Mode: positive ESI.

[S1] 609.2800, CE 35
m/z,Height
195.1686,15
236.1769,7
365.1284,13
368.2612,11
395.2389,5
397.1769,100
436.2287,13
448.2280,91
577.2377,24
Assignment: [M+H]+ of C33H40N2O9; best candidate, uncertain: Reserpine, COC(=O)C1C2CC3c4[nH]c5cc(OC)ccc5c4CCN3CC2CC(OC(=O)c2cc(OC)c(OC)c(OC)c2)C1OC. A better scan would help confirm this. Retention time: 55.6 min.
Annotated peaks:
- 448.2280 C31H30NO2+
Structure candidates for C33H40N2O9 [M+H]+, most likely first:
- Reserpine, COC(=O)C1C2CC3c4[nH]c5cc(OC)ccc5c4CCN3CC2CC(OC(=O)c2cc(OC)c(OC)c(OC)c2)C1OC (57%)
- Methoserpidine, COC(=O)C1C2CC3c4[nH]c5ccc(OC)cc5c4CCN3CC2CC(OC(=O)c2cc(OC)c(OC)c(OC)c2)C1OC (10%)
- other (33%)

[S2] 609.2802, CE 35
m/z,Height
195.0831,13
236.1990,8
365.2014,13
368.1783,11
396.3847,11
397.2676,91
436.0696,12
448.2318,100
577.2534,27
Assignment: [M+H]+ of C33H40N2O9; best candidate, uncertain: Reserpine, COC(=O)C1C2CC3c4[nH]c5cc(OC)ccc5c4CCN3CC2CC(OC(=O)c2cc(OC)c(OC)c(OC)c2)C1OC. A better scan would help confirm this. Retention time: 55.9 min.
Annotated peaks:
- 577.2534 C32H37N2O8+
- 448.2318 C24H34NO7+
- 365.2014 C26H25N2+
- 236.1990 C15H26NO+
Structure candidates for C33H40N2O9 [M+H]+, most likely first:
- Reserpine, COC(=O)C1C2CC3c4[nH]c5cc(OC)ccc5c4CCN3CC2CC(OC(=O)c2cc(OC)c(OC)c(OC)c2)C1OC (51%)
- Methoserpidine, COC(=O)C1C2CC3c4[nH]c5ccc(OC)cc5c4CCN3CC2CC(OC(=O)c2cc(OC)c(OC)c(OC)c2)C1OC (20%)
- other (29%)

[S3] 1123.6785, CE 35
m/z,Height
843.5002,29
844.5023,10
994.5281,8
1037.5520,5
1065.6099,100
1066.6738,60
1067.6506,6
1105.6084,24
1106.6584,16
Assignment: [M+Na]+ of C60H92N8O11; a weak lead is Aureobasidin A, CCC(C)C1NC(=O)C2CCCN2C(=O)C(Cc2ccccc2)N(C)C(=O)C(Cc2ccccc2)NC(=O)C(C(C)C)N(C)C(=O)C(C(C)CC)OC(=O)C(C(C)(C)O)N(C)C(=O)C(CC(C)C)NC(=O)C(C(C)C)N(C)C1=O or something close to it. A better scan would help confirm this. Retention time: 55.7 min.
Annotated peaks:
- 1106.6584 C60H89N7NaO11+
- 994.5281 C52H73N7NaO11+
Structure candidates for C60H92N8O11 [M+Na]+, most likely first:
- Aureobasidin A, CCC(C)C1NC(=O)C2CCCN2C(=O)C(Cc2ccccc2)N(C)C(=O)C(Cc2ccccc2)NC(=O)C(C(C)C)N(C)C(=O)C(C(C)CC)OC(=O)C(C(C)(C)O)N(C)C(=O)C(CC(C)C)NC(=O)C(C(C)C)N(C)C1=O (14%)
- other (86%)

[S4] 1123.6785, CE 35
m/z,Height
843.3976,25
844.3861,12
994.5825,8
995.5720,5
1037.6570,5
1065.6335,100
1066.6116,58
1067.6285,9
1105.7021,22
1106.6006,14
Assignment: [M+Na]+ of C60H92N8O11; a weak lead is Aureobasidin A, CCC(C)C1NC(=O)C2CCCN2C(=O)C(Cc2ccccc2)N(C)C(=O)C(Cc2ccccc2)NC(=O)C(C(C)C)N(C)C(=O)C(C(C)CC)OC(=O)C(C(C)(C)O)N(C)C(=O)C(CC(C)C)NC(=O)C(C(C)C)N(C)C1=O or something close to it. A better scan would help confirm this. Retention time: 55.7 min.
Annotated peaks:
- 1066.6116 C57H85N7NaO11+
Structure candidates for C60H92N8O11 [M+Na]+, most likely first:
- Aureobasidin A, CCC(C)C1NC(=O)C2CCCN2C(=O)C(Cc2ccccc2)N(C)C(=O)C(Cc2ccccc2)NC(=O)C(C(C)C)N(C)C(=O)C(C(C)CC)OC(=O)C(C(C)(C)O)N(C)C(=O)C(CC(C)C)NC(=O)C(C(C)C)N(C)C1=O (14%)
- other (86%)

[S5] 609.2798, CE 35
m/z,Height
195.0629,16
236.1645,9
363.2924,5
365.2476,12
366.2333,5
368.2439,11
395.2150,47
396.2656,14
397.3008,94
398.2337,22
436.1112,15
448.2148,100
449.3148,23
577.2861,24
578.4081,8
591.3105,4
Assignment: [M+H]+ of C33H40N2O9; best candidate, uncertain: Reserpine, COC(=O)C1C2CC3c4[nH]c5cc(OC)ccc5c4CCN3CC2CC(OC(=O)c2cc(OC)c(OC)c(OC)c2)C1OC. A better scan would help confirm this. Retention time: 55.6 min.
Annotated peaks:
- 398.2337 C24H32NO4+
- 368.2439 C20H34NO5+
- 365.2476 C25H33O2+
- 236.1645 C14H22NO2+
- 195.0629 C5H11N2O6+
Structure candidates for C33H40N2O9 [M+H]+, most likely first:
- Reserpine, COC(=O)C1C2CC3c4[nH]c5cc(OC)ccc5c4CCN3CC2CC(OC(=O)c2cc(OC)c(OC)c(OC)c2)C1OC (56%)
- Methoserpidine, COC(=O)C1C2CC3c4[nH]c5ccc(OC)cc5c4CCN3CC2CC(OC(=O)c2cc(OC)c(OC)c(OC)c2)C1OC (10%)
- other (34%)

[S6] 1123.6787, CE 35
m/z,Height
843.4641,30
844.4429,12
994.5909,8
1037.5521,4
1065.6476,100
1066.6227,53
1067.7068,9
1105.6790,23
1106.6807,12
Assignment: Best ion formula, uncertain: C60H92N8NaO11+. A better scan would help confirm this. Retention time: 55.7 min.

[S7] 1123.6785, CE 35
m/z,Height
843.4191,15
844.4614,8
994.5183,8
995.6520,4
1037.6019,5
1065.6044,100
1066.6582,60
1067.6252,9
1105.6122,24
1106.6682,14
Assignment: [M+Na]+ of C60H92N8O11; a weak lead is Aureobasidin A, CCC(C)C1NC(=O)C2CCCN2C(=O)C(Cc2ccccc2)N(C)C(=O)C(Cc2ccccc2)NC(=O)C(C(C)C)N(C)C(=O)C(C(C)CC)OC(=O)C(C(C)(C)O)N(C)C(=O)C(CC(C)C)NC(=O)C(C(C)C)N(C)C1=O or something close to it. A better scan would help confirm this. Retention time: 55.9 min.
Annotated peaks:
- 1065.6044 C56H82N8NaO11+
- 994.5183 C52H73N7NaO11+
Structure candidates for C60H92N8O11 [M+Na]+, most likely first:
- Aureobasidin A, CCC(C)C1NC(=O)C2CCCN2C(=O)C(Cc2ccccc2)N(C)C(=O)C(Cc2ccccc2)NC(=O)C(C(C)C)N(C)C(=O)C(C(C)CC)OC(=O)C(C(C)(C)O)N(C)C(=O)C(CC(C)C)NC(=O)C(C(C)C)N(C)C1=O (68%)
- other (32%)

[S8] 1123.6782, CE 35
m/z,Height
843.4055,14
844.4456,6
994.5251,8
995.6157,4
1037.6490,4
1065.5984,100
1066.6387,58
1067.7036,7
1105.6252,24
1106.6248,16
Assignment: [M+Na]+ of C60H92N8O11; a weak lead is Aureobasidin A, CCC(C)C1NC(=O)C2CCCN2C(=O)C(Cc2ccccc2)N(C)C(=O)C(Cc2ccccc2)NC(=O)C(C(C)C)N(C)C(=O)C(C(C)CC)OC(=O)C(C(C)(C)O)N(C)C(=O)C(CC(C)C)NC(=O)C(C(C)C)N(C)C1=O or something close to it. A better scan would help confirm this. Retention time: 55.9 min.
Annotated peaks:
- 1066.6387 C59H89N5NaO11+
- 1065.5984 C56H82N8NaO11+
- 994.5251 C52H73N7NaO11+
Structure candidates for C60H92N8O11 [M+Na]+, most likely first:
- Aureobasidin A, CCC(C)C1NC(=O)C2CCCN2C(=O)C(Cc2ccccc2)N(C)C(=O)C(Cc2ccccc2)NC(=O)C(C(C)C)N(C)C(=O)C(C(C)CC)OC(=O)C(C(C)(C)O)N(C)C(=O)C(CC(C)C)NC(=O)C(C(C)C)N(C)C1=O (68%)
- other (32%)

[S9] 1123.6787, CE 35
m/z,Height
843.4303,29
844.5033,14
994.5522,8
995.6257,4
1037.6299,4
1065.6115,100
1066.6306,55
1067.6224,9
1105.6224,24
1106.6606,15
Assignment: [M+Na]+ of C60H92N8O11; a weak lead is Aureobasidin A, CCC(C)C1NC(=O)C2CCCN2C(=O)C(Cc2ccccc2)N(C)C(=O)C(Cc2ccccc2)NC(=O)C(C(C)C)N(C)C(=O)C(C(C)CC)OC(=O)C(C(C)(C)O)N(C)C(=O)C(CC(C)C)NC(=O)C(C(C)C)N(C)C1=O or something close to it. A better scan would help confirm this. Retention time: 55.6 min.
Annotated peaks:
- 1106.6606 C60H89N7NaO11+
- 1067.6224 C56H84N8NaO11+
- 994.5522 C54H77N5NaO11+
Structure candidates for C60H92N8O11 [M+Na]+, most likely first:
- Aureobasidin A, CCC(C)C1NC(=O)C2CCCN2C(=O)C(Cc2ccccc2)N(C)C(=O)C(Cc2ccccc2)NC(=O)C(C(C)C)N(C)C(=O)C(C(C)CC)OC(=O)C(C(C)(C)O)N(C)C(=O)C(CC(C)C)NC(=O)C(C(C)C)N(C)C1=O (14%)
- other (86%)

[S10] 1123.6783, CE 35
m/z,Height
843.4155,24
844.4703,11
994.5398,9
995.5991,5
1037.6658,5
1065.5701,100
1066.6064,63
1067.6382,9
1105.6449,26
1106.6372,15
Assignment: Best ion formula, uncertain: C60H92N8NaO11+. A better scan would help confirm this. Retention time: 55.8 min.

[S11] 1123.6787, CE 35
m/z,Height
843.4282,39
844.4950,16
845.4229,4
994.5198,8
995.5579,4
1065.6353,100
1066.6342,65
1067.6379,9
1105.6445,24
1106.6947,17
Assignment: Best ion formula, uncertain: C60H92N8NaO11+. Retention time: 55.6 min.
Annotated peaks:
- 994.5198 C52H73N7NaO11+
Structure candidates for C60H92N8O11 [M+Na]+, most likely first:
- Aureobasidin A, CCC(C)C1NC(=O)C2CCCN2C(=O)C(Cc2ccccc2)N(C)C(=O)C(Cc2ccccc2)NC(=O)C(C(C)C)N(C)C(=O)C(C(C)CC)OC(=O)C(C(C)(C)O)N(C)C(=O)C(CC(C)C)NC(=O)C(C(C)C)N(C)C1=O (30%)
- other (70%)

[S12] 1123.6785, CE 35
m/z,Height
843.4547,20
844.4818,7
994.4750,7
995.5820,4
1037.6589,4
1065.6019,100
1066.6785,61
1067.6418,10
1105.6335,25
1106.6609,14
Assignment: [M+Na]+ of C60H92N8O11; a weak lead is Aureobasidin A, CCC(C)C1NC(=O)C2CCCN2C(=O)C(Cc2ccccc2)N(C)C(=O)C(Cc2ccccc2)NC(=O)C(C(C)C)N(C)C(=O)C(C(C)CC)OC(=O)C(C(C)(C)O)N(C)C(=O)C(CC(C)C)NC(=O)C(C(C)C)N(C)C1=O or something close to it. A better scan would help confirm this. Retention time: 55.8 min.
Annotated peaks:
- 1106.6609 C60H89N7NaO11+
- 1065.6019 C56H82N8NaO11+
Structure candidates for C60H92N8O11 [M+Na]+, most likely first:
- Aureobasidin A, CCC(C)C1NC(=O)C2CCCN2C(=O)C(Cc2ccccc2)N(C)C(=O)C(Cc2ccccc2)NC(=O)C(C(C)C)N(C)C(=O)C(C(C)CC)OC(=O)C(C(C)(C)O)N(C)C(=O)C(CC(C)C)NC(=O)C(C(C)C)N(C)C1=O (14%)
- other (86%)

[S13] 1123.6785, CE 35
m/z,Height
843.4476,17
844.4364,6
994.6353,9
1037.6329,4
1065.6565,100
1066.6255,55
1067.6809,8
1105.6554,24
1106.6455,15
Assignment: [M+Na]+ of C60H92N8O11; a weak lead is Aureobasidin A, CCC(C)C1NC(=O)C2CCCN2C(=O)C(Cc2ccccc2)N(C)C(=O)C(Cc2ccccc2)NC(=O)C(C(C)C)N(C)C(=O)C(C(C)CC)OC(=O)C(C(C)(C)O)N(C)C(=O)C(CC(C)C)NC(=O)C(C(C)C)N(C)C1=O or something close to it. A better scan would help confirm this. Retention time: 55.9 min.
Annotated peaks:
- 1106.6455 C60H89N7NaO11+
- 1066.6255 C57H85N7NaO11+
- 994.6353 C55H85N7NaO8+
Structure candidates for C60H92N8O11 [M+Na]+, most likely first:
- Aureobasidin A, CCC(C)C1NC(=O)C2CCCN2C(=O)C(Cc2ccccc2)N(C)C(=O)C(Cc2ccccc2)NC(=O)C(C(C)C)N(C)C(=O)C(C(C)CC)OC(=O)C(C(C)(C)O)N(C)C(=O)C(CC(C)C)NC(=O)C(C(C)C)N(C)C1=O (68%)
- other (32%)

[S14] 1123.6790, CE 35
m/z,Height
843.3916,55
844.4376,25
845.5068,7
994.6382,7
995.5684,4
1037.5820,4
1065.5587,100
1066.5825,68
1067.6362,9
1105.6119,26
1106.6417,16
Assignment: Best ion formula, uncertain: C60H92N8NaO11+. A better scan would help confirm this. Some main peaks are unassigned, so the spectrum may be mixed. Retention time: 55.6 min.

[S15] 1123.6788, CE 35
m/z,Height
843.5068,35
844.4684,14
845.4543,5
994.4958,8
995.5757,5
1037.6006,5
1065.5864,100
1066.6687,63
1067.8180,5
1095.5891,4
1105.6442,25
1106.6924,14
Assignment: Best ion formula, uncertain: C60H92N8NaO11+. A better scan would help confirm this. Retention time: 55.6 min.

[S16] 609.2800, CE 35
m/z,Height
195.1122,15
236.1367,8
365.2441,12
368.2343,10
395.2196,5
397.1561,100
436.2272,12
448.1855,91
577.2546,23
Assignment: Ion C33H41N2O9+, likely [M+H]+ of C33H40N2O9; structure open. A better scan would help confirm this. Retention time: 55.6 min.
Annotated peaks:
- 577.2546 C32H37N2O8+
- 436.2272 C30H30NO2+
- 195.1122 C10H15N2O2+
Structure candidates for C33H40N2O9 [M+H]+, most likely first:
- Methoserpidine, COC(=O)C1C2CC3c4[nH]c5ccc(OC)cc5c4CCN3CC2CC(OC(=O)c2cc(OC)c(OC)c(OC)c2)C1OC (33%)
- Reserpine, COC(=O)C1C2CC3c4[nH]c5cc(OC)ccc5c4CCN3CC2CC(OC(=O)c2cc(OC)c(OC)c(OC)c2)C1OC (8%)
- other (59%)

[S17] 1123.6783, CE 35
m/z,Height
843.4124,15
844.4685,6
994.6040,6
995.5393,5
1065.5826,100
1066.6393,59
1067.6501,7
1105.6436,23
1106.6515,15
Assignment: Best ion formula, uncertain: C60H92N8NaO11+. A better scan would help confirm this. Retention time: 55.9 min.
Annotated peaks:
- 1106.6515 C60H89N7NaO11+
- 1066.6393 C59H89N5NaO11+
- 995.5393 C53H76N6NaO11+

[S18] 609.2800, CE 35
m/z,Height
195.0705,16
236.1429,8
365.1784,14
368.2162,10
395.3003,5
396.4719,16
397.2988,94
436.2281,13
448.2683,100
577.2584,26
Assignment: Ion C33H41N2O9+, likely [M+H]+ of C33H40N2O9; structure open. Retention time: 55.6 min.

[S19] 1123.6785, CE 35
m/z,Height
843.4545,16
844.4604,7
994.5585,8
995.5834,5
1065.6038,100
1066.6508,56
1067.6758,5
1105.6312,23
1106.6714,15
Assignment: [M+Na]+ of C60H92N8O11; a weak lead is Aureobasidin A, CCC(C)C1NC(=O)C2CCCN2C(=O)C(Cc2ccccc2)N(C)C(=O)C(Cc2ccccc2)NC(=O)C(C(C)C)N(C)C(=O)C(C(C)CC)OC(=O)C(C(C)(C)O)N(C)C(=O)C(CC(C)C)NC(=O)C(C(C)C)N(C)C1=O or something close to it. A better scan would help confirm this. Retention time: 55.8 min.
Annotated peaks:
- 1065.6038 C56H82N8NaO11+
Structure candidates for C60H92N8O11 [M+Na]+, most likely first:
- Aureobasidin A, CCC(C)C1NC(=O)C2CCCN2C(=O)C(Cc2ccccc2)N(C)C(=O)C(Cc2ccccc2)NC(=O)C(C(C)C)N(C)C(=O)C(C(C)CC)OC(=O)C(C(C)(C)O)N(C)C(=O)C(CC(C)C)NC(=O)C(C(C)C)N(C)C1=O (68%)
- other (32%)

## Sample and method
Species named by the depositors: Cucurbita maxima
MS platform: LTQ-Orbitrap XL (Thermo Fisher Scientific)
This injection: treatment: raw; organism: Cucurbita maxima; tissue: fruit
Data set: LC-MS analysis of boiled squash
Accession: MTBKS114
